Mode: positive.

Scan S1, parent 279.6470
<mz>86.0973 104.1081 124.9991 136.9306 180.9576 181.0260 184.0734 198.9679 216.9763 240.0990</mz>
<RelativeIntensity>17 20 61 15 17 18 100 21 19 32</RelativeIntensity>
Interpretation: Likely inorganic or metal-containing ion. This scan alone may not settle the call. Estimated probability 0.78. Eluted at 403 s.

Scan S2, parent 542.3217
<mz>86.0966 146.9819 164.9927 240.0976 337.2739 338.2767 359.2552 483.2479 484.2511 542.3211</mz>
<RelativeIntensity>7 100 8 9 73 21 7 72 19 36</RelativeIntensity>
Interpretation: Likely formula C26H50NO7P ([M+Na]+, ion C26H50NNaO7P+). Class: Glycerophospholipids. Estimated probability 0.99. Eluted at 404 s.
Annotated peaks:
- 86.0966 = C5H12N+
- 146.9819 = C2H5NaO4P+
- 164.9927 = C2H7NaO5P+
- 337.2739 = C21H37O3+
- 359.2552 = C21H36NaO3+
- 483.2479 = C23H41NaO7P+ (C3H9N lost)
- 542.3211 = C26H50NNaO7P+ (precursor)

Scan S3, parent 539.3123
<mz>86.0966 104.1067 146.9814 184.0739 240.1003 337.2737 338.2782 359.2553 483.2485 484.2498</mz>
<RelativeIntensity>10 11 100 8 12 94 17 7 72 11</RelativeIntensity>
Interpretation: Mass differences fit C4H8 to 483.2485. Small ions: 104.1067 C5H14NO+, 86.0966 C5H12N+. Eluted at 404 s.

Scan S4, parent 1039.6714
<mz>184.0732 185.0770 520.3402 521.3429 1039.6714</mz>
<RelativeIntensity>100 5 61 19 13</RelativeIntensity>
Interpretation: Ion formula probably C52H101N2O14P2+. Class: Glycerophospholipids. Estimated probability 0.78. Eluted at 404 s.
Annotated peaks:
- 184.0732 = C5H15NO4P+
- 1039.6714 = C52H101N2O14P2+ (precursor)

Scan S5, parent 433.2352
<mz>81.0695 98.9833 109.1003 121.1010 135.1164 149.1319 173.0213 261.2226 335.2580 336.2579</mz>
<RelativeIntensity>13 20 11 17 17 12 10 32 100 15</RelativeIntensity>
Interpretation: A weak lead: LPA 18:3, C21H37O7P, [M+H]+. Estimated probability 0.51. Eluted at 405 s.
Annotated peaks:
- 81.0695 = C6H9+
- 98.9833 = H4O4P+
- 109.1003 = C8H13+
- 121.1010 = C9H13+
- 135.1164 = C10H15+
- 149.1319 = C11H17+
- 173.0213 = C3H10O6P+
- 335.2580 = C21H35O3+ (H3PO4 lost)

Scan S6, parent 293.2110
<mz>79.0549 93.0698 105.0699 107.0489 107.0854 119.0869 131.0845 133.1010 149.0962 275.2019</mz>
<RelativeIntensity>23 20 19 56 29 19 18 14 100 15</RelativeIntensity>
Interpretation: Likely formula C18H28O3 ([M+H]+, ion C18H29O3+). Estimated probability 0.74. Eluted at 418 s.
Annotated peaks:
- 79.0549 = C6H7+
- 93.0698 = C7H9+
- 105.0699 = C8H9+
- 107.0489 = C7H7O+
- 107.0854 = C8H11+
- 131.0845 = C10H11+
- 133.1010 = C10H13+
- 149.0962 = C10H13O+

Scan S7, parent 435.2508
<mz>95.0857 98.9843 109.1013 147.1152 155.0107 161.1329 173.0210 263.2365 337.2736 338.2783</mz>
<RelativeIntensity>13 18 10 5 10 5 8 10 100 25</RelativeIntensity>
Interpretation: A weak lead: LPA 18:2, C21H39O7P, [M+H]+. Estimated probability 0.58. Eluted at 428 s.
Annotated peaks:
- 95.0857 = C7H11+
- 98.9843 = H4O4P+
- 109.1013 = C8H13+
- 155.0107 = C3H8O5P+
- 161.1329 = C12H17+
- 173.0210 = C3H10O6P+
- 263.2365 = C18H31O+
- 337.2736 = C21H37O3+ (H3PO4 lost)

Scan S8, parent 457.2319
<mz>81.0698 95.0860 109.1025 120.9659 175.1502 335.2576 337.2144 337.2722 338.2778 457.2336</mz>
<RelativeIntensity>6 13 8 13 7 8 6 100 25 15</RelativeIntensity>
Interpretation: Probably LPA 18:2, C21H39O7P, as [M+Na]+. Estimated probability 0.87. Eluted at 430 s.
Annotated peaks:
- 81.0698 = C6H9+
- 95.0860 = C7H11+
- 337.2144 = C16H34O5P+
- 337.2722 = C19H38NaO3+
- 457.2336 = C21H39NaO7P+ (precursor)

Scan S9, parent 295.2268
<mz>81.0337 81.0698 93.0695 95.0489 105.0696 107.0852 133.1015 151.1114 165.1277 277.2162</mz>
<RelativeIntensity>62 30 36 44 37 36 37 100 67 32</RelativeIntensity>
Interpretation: A weak lead: FA 18:3;O, C18H30O3, [M+H]+. Estimated probability 0.55. Eluted at 439 s.
Annotated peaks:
- 81.0337 = C5H5O+
- 81.0698 = C6H9+
- 93.0695 = C7H9+
- 95.0489 = C6H7O+
- 105.0696 = C8H9+
- 107.0852 = C8H11+
- 133.1015 = C10H13+
- 151.1114 = C10H15O+
- 165.1277 = C11H17O+
- 277.2162 = C18H29O2+ (H2O lost)

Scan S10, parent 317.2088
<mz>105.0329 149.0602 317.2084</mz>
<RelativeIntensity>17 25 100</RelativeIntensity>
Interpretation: A weak lead: FA 18:3;O, C18H30O3, [M+Na]+. This ion alone may not settle the call. Estimated probability 0.66. Eluted at 439 s.
Annotated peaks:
- 105.0329 = C7H5O+
- 149.0602 = C9H9O2+
- 317.2084 = C18H30NaO3+ (precursor)

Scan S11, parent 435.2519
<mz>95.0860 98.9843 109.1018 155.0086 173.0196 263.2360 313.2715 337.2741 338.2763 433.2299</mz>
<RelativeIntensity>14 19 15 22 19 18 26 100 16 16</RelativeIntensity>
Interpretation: Probably LPA 18:2, C21H39O7P, as [M+H]+. Estimated probability 0.76. Eluted at 449 s.
Annotated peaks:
- 95.0860 = C7H11+
- 98.9843 = H4O4P+
- 109.1018 = C8H13+
- 263.2360 = C18H31O+
- 337.2741 = C21H37O3+ (H3PO4 lost)

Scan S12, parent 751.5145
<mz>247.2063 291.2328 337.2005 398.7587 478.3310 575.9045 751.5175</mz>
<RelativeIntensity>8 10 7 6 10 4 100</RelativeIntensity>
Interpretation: Ion formula probably C41H75NaO8P+. What was isolated is the M+2 isotope of that ion. Estimated probability 0.73. Eluted at 484 s.

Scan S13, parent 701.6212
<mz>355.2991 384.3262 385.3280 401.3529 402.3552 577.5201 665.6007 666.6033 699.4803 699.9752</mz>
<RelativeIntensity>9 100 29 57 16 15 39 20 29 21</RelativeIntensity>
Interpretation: Ion formula probably C44H81N2O4+. Class: Fatty Acyls. Estimated probability 0.67. Eluted at 576 s.
Annotated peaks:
- 355.2991 = C25H39O+
- 384.3262 = C26H42NO+
- 401.3529 = C26H45N2O+
- 577.5201 = C37H69O4+
- 666.6033 = C44H78N2O2+•
Structure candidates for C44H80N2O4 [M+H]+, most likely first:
- CCCCCCC(O)CCCCCCCCCCC(=O)NCc1cccc(CNC(=O)CCCCCCCCCCC(O)CCCCCC)c1 0.28
- CCCCCCC(O)CCCCCCCCCCC(=O)NCc1ccc(CNC(=O)CCCCCCCCCCC(O)CCCCCC)cc1 0.17
- CCCCCCCC(O)CCCCCCCCCC(=O)NCc1cccc(CNC(=O)CCCCCCCCCC(O)CCCCCCC)c1 0.03
- other 0.52

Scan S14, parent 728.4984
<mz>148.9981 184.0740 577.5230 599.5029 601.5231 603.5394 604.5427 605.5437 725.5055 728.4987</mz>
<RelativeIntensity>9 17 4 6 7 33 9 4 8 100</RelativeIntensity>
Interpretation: Not annotated. Eluted at 585 s.

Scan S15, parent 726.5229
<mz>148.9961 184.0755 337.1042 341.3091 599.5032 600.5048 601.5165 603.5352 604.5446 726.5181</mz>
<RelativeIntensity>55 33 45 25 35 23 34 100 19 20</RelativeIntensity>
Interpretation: Unassigned. Eluted at 587 s.

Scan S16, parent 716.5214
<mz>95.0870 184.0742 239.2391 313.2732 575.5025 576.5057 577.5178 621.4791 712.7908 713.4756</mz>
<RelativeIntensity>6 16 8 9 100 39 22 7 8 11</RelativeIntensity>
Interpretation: Composition C39H75NO8P+; not identified further. Class: Glycerophospholipids. This scan alone may not settle the call. Estimated probability 0.95. Eluted at 595 s.
Annotated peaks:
- 313.2732 = C19H37O3+
- 575.5025 = C37H67O4+
- 577.5178 = C37H69O4+

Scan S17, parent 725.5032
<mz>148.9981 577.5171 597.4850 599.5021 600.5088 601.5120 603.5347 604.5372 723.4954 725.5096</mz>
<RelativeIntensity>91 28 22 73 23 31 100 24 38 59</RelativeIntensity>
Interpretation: Ion formula probably C41H72O8P+. What was isolated is the M+2 isotope of that ion. Estimated probability 0.71. Eluted at 611 s.

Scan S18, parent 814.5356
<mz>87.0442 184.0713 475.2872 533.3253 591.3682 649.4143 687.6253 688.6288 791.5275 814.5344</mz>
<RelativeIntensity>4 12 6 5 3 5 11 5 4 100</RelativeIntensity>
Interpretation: Ion formula probably C47H77NO8P+. This scan alone may not settle the call. Eluted at 640 s.

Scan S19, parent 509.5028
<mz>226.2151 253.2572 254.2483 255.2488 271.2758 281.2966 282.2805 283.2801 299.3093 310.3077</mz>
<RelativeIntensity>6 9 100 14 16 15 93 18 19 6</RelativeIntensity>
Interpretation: Ion formula probably C32H65N2O2+. This scan alone may not settle the call. Eluted at 671 s.

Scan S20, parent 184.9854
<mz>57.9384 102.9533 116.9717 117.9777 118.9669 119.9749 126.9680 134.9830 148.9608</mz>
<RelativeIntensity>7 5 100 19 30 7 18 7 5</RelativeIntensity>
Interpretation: Likely inorganic or metal-containing ion. Estimated probability 0.80. Eluted at 683 s.

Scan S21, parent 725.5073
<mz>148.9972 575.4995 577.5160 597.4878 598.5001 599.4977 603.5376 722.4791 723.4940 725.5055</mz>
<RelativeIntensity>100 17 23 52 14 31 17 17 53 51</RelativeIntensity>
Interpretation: Likely formula C39H75O8P ([M+Na]+, ion C39H75NaO8P+). Eluted at 684 s.

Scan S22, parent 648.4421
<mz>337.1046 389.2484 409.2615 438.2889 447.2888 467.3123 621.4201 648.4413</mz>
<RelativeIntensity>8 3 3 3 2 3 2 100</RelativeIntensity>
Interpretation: Ion formula probably C39H63NNaO3S+. This scan alone may not settle the call. Eluted at 688 s.

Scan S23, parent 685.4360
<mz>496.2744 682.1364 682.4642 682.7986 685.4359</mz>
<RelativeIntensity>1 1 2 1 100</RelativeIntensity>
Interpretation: Composition C42H63NaO4P+; not identified further. This ion alone may not settle the call. Eluted at 710 s.

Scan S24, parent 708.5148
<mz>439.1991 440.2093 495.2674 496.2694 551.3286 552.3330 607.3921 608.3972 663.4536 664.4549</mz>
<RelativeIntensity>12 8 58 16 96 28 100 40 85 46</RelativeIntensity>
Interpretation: Candidate ion formulas, none certain: C51H66NO+ (51% of fragment height). Eluted at 711 s.

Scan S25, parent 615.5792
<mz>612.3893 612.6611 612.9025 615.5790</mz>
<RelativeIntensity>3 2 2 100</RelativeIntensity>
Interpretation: Ion formula probably C38H76N2NaO2+. This scan alone may not settle the call. Eluted at 711 s.

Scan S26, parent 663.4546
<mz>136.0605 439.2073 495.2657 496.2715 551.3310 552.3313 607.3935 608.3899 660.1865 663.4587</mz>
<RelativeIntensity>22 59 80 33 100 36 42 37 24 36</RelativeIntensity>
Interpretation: Composition C42H64O4P+; not identified further. This scan alone may not settle the call. Eluted at 713 s.

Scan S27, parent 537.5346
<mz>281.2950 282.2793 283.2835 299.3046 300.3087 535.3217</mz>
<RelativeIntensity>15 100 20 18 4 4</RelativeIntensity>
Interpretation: Tentatively N-[2-(hexadecanoylamino)ethyl]hexadecanamide, CCCCCCCCCCCCCCCC(=O)NCCNC(=O)CCCCCCCCCCCCCCC or a related isomer (C34H68N2O2, [M+H]+). Class: Fatty Acyls. Estimated probability 0.68. Eluted at 719 s.
Annotated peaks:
- 281.2950 = C18H37N2+
- 282.2793 = C18H36NO+
- 299.3046 = C18H39N2O+
Structure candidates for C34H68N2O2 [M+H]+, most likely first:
- N-[2-(hexadecanoylamino)ethyl]hexadecanamide, CCCCCCCCCCCCCCCC(=O)NCCNC(=O)CCCCCCCCCCCCCCC 0.68
- other 0.32

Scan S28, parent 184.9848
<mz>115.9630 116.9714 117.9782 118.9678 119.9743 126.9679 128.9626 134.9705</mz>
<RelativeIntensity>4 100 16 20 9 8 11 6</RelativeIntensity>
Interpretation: Likely inorganic or metal-containing ion. Estimated probability 0.80. Eluted at 730 s.

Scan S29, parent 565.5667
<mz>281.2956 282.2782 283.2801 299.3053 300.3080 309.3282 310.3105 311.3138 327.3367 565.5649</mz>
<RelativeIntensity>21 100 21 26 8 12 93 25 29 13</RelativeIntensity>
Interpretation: Tentatively N-[2-(hexadecanoylamino)ethyl]octadecanamide, CCCCCCCCCCCCCCCCCC(=O)NCCNC(=O)CCCCCCCCCCCCCCC or a related isomer (C36H72N2O2, [M+H]+). Class: Fatty Acyls. Estimated probability 0.55. Eluted at 786 s.
Annotated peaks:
- 281.2956 = C18H37N2+
- 282.2782 = C18H36NO+
- 299.3053 = C18H39N2O+
- 310.3105 = C20H40NO+
- 327.3367 = C20H43N2O+
- 565.5649 = C36H73N2O2+ (precursor)
Structure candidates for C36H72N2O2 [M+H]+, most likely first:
- N-[2-(hexadecanoylamino)ethyl]octadecanamide, CCCCCCCCCCCCCCCCCC(=O)NCCNC(=O)CCCCCCCCCCCCCCC 0.55
- other 0.45

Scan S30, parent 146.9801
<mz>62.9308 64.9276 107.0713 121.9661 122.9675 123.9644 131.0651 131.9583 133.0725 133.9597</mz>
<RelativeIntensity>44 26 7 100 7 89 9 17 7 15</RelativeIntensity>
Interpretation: Likely inorganic or metal-containing ion. Estimated probability 0.80. Eluted at 787 s.

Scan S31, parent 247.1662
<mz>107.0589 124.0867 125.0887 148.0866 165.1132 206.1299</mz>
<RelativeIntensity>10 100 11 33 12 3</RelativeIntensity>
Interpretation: Ion formula probably C12H19N6+. Estimated probability 0.74. Eluted at 790 s.
Annotated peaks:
- 124.0867 = C6H10N3+
- 148.0866 = C8H10N3+ (C4H9N3 lost)
- 165.1132 = C8H13N4+ (C4H6N2 lost)

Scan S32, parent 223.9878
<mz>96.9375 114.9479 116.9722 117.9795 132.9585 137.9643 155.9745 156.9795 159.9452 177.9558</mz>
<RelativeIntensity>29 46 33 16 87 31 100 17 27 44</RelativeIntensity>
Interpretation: Likely inorganic or metal-containing ion. Estimated probability 0.80. Eluted at 791 s.

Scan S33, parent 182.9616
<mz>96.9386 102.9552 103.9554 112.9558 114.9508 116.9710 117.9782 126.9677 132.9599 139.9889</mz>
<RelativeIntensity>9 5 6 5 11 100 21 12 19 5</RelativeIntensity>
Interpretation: Likely inorganic or metal-containing ion. Estimated probability 0.80. Eluted at 791 s.

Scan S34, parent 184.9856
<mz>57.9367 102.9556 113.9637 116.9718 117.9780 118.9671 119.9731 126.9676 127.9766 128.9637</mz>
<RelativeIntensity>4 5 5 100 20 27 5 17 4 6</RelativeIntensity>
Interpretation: Likely inorganic or metal-containing ion. Estimated probability 0.80. Eluted at 793 s.

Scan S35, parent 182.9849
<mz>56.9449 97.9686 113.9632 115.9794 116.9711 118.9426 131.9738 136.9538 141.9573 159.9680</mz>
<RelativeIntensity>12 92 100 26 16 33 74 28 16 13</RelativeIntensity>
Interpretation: Likely inorganic or metal-containing ion. Estimated probability 0.80. Eluted at 806 s.

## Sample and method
Source given for the study: food metagenome
Instrument: maXis
Run details: method: C18 RP-UHPLC, Bruker maXis Impact Q-TOF, positive mode LC-MS/MS; extract: ethanol; material: food and beverage
Title: Global Foodomics dataset 3500
